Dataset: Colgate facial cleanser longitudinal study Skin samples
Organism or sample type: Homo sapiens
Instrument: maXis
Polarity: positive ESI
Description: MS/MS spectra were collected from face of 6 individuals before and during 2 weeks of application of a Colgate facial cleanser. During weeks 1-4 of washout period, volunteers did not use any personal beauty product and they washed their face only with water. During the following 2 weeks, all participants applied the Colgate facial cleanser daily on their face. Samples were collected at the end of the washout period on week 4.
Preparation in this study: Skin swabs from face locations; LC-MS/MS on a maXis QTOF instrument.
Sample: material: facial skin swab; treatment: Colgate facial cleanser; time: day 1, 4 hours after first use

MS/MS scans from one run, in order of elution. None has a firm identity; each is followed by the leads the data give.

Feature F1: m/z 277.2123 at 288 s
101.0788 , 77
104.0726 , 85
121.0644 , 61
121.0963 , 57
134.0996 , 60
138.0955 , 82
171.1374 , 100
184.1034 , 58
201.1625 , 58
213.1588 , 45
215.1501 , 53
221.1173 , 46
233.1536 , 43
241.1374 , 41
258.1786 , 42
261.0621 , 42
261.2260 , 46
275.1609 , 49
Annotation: The ion is C16H30NaO2+. This ion alone may not settle the call. Some main peaks are unassigned, so the spectrum may be mixed.

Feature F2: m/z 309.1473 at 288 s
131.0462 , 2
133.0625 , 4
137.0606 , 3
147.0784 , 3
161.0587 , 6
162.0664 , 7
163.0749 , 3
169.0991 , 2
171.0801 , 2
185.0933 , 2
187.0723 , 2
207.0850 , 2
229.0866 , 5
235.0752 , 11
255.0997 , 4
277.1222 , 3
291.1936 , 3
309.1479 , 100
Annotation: C20H21O3+; most likely C20H20O3 as [M+H]+. No structure assigned. Estimated probability 0.87.
Fragment ions: 309.1479 C20H21O3+ (precursor) | 277.1222 C19H17O2+ | 255.0997 C16H15O3+ | 235.0752 C16H11O2+ | 229.0866 C14H13O3+ | 171.0801 C12H11O+ | 163.0749 C10H11O2+ | 161.0587 C10H9O2+ | 137.0606 C8H9O2+

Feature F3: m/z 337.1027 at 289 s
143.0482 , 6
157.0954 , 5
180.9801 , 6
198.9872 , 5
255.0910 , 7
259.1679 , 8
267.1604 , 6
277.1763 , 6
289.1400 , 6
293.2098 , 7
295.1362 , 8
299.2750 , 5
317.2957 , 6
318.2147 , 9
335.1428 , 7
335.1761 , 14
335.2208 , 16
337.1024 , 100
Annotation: Tentative composition C18H18NaO5+. This ion alone may not settle the call.
